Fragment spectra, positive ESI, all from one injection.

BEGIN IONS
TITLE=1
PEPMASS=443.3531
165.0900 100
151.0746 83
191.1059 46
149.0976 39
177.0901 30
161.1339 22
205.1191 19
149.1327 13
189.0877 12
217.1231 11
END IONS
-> By mass alone: 149.1327 C11H17+. Candidate ion formulas, none certain: C26H51O3S+ 0.32. RT = 8.3 min

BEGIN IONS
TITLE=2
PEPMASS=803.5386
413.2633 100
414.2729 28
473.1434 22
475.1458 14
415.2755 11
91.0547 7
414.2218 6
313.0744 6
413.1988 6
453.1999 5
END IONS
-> The ion is C48H76NaO8+. A better scan would help confirm this. RT = 5.6 min

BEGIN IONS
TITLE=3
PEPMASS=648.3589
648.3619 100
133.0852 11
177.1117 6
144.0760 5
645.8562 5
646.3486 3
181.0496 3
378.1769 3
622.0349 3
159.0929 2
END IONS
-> By mass alone: 144.0760 C5H10N3O2+. RT = 3.3 min

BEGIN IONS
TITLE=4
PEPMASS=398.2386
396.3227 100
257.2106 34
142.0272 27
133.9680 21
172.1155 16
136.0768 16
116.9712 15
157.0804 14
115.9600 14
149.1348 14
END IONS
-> Unassigned. RT = 5.0 min

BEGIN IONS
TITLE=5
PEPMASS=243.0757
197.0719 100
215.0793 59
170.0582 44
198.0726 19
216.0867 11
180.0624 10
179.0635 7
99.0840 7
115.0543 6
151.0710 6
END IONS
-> Mass differences fit CH2O2 to 197.0719. By mass alone: 115.0543 C9H7+. RT = 0.7 min

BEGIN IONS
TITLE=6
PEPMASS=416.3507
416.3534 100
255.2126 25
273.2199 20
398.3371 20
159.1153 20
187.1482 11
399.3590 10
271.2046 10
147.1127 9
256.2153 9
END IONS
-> The ion is C27H46NO2+. RT = 5.7 min

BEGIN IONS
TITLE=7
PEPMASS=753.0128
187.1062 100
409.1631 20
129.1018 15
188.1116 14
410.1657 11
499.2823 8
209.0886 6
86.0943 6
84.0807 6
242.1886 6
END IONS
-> By mass alone: 129.1018 C6H13N2O+, 84.0807 C5H10N+. RT = 5.4 min

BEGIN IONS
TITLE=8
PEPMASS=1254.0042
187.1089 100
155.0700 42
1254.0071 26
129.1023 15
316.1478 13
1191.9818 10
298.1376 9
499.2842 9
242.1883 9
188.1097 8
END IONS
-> By mass alone: 155.0700 C8H11O3+, 129.1023 C6H13N2O+. RT = 5.4 min

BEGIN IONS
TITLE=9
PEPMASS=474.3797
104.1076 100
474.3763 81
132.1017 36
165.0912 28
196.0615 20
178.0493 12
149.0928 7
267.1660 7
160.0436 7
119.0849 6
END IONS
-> By mass alone: 165.0912 C10H13O2+, 132.1017 C6H14NO2+, 119.0849 C9H11+. RT = 7.4 min

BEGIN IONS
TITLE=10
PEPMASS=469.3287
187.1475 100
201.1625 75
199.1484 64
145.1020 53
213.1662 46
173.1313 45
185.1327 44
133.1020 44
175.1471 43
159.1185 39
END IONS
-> The ion is C30H45O4+. Likely class: Prenol lipids. A better scan would help confirm this. Confidence 0.97. RT = 4.7 min.
Peak formulas, by exact mass: 201.1625: C15H21+; 199.1484: C15H19+; 187.1475: C14H19+; 185.1327: C14H17+; 175.1471: C13H19+; 173.1313: C13H17+
Structure candidates for C30H46O5 [M+H-H2O]+, most likely first: Quillaic acid, CC1(C)CCC2(C(=O)O)C(O)CC3(C)C(=CCC4C5(C)CCC(O)C(C)(C=O)C5CCC43C)C2C1 0.10; other 0.90

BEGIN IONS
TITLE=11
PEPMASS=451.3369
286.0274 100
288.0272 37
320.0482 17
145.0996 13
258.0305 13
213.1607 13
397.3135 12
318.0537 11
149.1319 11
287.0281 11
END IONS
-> By mass alone: 149.1319 C11H17+. RT = 5.0 min

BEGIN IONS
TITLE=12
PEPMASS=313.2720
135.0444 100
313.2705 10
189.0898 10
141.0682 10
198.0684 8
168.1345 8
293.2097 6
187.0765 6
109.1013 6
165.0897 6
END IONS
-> Ion formula probably C19H37O3+. Possibly formed in the source. RT = 7.1 min

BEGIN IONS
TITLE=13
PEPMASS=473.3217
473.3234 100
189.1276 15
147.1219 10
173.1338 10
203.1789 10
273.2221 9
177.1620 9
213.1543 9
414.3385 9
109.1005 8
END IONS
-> Ion formula probably C29H45O5+. A better scan would help confirm this. RT = 5.0 min

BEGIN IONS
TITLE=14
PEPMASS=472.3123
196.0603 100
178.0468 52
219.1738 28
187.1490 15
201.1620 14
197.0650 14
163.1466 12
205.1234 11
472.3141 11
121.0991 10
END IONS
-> No annotation. RT = 7.7 min

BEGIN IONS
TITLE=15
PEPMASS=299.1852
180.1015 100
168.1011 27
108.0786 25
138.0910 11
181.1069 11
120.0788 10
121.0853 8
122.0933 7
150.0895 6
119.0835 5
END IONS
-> By mass alone: 138.0910 C8H12NO+, 121.0853 C5H13O3+. RT = 5.5 min

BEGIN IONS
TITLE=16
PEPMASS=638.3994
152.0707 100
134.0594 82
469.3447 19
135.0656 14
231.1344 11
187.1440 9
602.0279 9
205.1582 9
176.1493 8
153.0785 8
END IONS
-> Ion formula probably C38H56NO7+. A better scan would help confirm this. Confidence 0.71. RT = 7.2 min.
Peak formulas, by exact mass: 469.3447: C34H45O+; 205.1582: C14H21O+; 152.0707: C8H10NO2+; 134.0594: C8H8NO+
Structure candidates for C38H55NO7 [M+H]+, most likely first: CNc1ccccc1C(=O)OC1CC2(C)C(O)CC3(C)C4(C)CCC5C(C)(CO)C(O)CCC5(C)C4CC4OC43C2CC1(C)C=O 0.10; CNc1ccccc1C(=O)OC1CC2(C)C(O)CC3(C)C(C(=O)CC4C5(C)CCC(O)C(C)(CO)C5CCC43C)C2CC1(C)C=O 0.08; other 0.82

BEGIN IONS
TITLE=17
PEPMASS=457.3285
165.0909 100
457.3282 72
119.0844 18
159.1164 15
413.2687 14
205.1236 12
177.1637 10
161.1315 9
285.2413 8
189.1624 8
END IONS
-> Likely formula C29H44O4 ([M+H]+, ion C29H45O4+). Likely class: Prenol lipids. Confidence 0.77. RT = 6.2 min.
Peak formulas, by exact mass: 457.3282: precursor; 413.2687: C26H37O4+; 285.2413: C17H33O3+; 189.1624: C14H21+; 177.1637: C13H21+; 165.0909: C10H13O2+; 161.1315: C12H17+; 159.1164: C12H15+; 119.0844: C9H11+
Structure candidates for C29H44O4 [M+H]+, most likely first: CC(=CCCC(C)=CCCC1(C)CCc2c(C)c(O)c(C)c(C)c2O1)CCC=C(CO)CO 0.40; other 0.60

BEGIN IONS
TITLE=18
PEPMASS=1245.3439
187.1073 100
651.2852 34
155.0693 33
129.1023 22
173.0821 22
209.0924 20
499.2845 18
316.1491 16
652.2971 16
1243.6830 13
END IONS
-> By mass alone: 129.1023 C6H13N2O+. RT = 5.5 min

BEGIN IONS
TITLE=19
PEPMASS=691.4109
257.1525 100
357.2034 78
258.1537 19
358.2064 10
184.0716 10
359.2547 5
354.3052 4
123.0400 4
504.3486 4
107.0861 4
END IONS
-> Ion formula probably C40H60NaO8+. Likely class: Prenol lipids. Confidence 0.82. RT = 7.8 min.
Peak formulas, by exact mass: 359.2547: C21H36NaO3+; 357.2034: C20H30NaO4+; 257.1525: C17H21O2+

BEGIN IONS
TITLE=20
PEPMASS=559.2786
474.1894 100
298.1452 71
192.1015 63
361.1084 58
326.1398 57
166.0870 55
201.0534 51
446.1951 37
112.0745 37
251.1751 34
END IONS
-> Unassigned. RT = 6.2 min

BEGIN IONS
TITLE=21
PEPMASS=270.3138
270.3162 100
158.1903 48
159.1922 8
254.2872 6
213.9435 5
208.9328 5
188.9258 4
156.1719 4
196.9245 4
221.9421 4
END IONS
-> The ion is C18H40N+. A better scan would help confirm this. Confidence 0.95. RT = 6.4 min.
Peak formulas, by exact mass: 270.3162: precursor; 158.1903: C10H24N+

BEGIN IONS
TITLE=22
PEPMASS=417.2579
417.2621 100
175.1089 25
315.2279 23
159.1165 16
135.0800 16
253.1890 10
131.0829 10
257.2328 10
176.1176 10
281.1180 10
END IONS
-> Ion formula probably C23H38NaO5+. A better scan would help confirm this. Confidence 0.73. RT = 7.5 min.
Peak formulas, by exact mass: 417.2621: precursor; 315.2279: C19H32NaO2+; 175.1089: C10H16NaO+; 159.1165: C12H15+; 135.0800: C9H11O+

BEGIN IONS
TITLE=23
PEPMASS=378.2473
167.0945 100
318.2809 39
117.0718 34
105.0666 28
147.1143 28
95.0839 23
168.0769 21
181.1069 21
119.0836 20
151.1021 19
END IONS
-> Unassigned. RT = 5.8 min

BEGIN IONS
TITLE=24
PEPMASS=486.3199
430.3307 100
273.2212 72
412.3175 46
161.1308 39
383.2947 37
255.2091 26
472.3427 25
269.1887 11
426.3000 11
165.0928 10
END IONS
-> Mass differences fit C2H4O2 to 426.3000. Candidate ion formulas, none certain: C29H44NO5+ 0.56. If C29H44NO5+: assigned ions: 430.3307 C27H44NO3+, 426.3000 C27H40NO3+, 383.2947 C26H39O2+, 273.2212 C19H29O+, 269.1887 C19H25O+, 255.2091 C19H27+. RT = 4.2 min

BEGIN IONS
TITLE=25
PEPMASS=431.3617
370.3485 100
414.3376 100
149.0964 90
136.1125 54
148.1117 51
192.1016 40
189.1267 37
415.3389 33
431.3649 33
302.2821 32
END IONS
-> The ion is C27H47N2O2+. RT = 7.6 min

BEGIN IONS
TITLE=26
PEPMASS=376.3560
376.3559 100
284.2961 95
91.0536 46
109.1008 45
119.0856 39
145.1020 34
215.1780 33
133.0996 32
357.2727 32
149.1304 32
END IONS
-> By mass alone: 119.0856 C9H11+, 109.1008 C8H13+, 91.0536 C7H7+. RT = 6.1 min

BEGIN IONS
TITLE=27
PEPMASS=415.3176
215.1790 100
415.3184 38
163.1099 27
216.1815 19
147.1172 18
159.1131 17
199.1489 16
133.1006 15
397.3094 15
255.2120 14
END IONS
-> Ion formula probably C27H43O3+. This ion alone may not settle the call. Confidence 0.64. RT = 6.4 min.
Peak formulas, by exact mass: 415.3184: precursor; 397.3094: C27H41O2+; 215.1790: C16H23+; 147.1172: C11H15+; 133.1006: C10H13+

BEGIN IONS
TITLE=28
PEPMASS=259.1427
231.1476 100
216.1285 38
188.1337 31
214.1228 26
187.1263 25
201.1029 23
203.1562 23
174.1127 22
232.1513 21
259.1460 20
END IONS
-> Ion formula probably C15H19N2O2+. A better scan would help confirm this. RT = 4.3 min

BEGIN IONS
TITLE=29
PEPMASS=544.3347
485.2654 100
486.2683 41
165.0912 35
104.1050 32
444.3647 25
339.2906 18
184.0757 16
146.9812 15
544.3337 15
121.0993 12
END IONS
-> The ion is C26H52NNaO7P+. RT = 7.7 min

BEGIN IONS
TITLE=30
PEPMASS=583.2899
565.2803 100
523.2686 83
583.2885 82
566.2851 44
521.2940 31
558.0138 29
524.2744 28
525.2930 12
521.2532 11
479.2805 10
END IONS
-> Likely formula C34H38N4O5 ([M+H]+, ion C34H39N4O5+). Likely class: Tetrapyrroles and derivatives. Confidence 0.78. RT = 4.7 min.
Peak formulas, by exact mass: 565.2803: C34H37N4O4+; 523.2686: C32H35N4O3+; 521.2532: C32H33N4O3+; 479.2805: C31H35N4O+

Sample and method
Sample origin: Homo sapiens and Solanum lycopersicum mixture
Mass spectrometer: maXis
Study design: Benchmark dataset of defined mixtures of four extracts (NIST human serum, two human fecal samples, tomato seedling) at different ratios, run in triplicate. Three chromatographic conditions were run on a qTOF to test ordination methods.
This injection: material: mixture of human serum (NIST SRM 1950), human fecal extracts and tomato seedling extract; serum percent: 0; extract: 70/30 methanol/water, SPE Oasis HLB
Title: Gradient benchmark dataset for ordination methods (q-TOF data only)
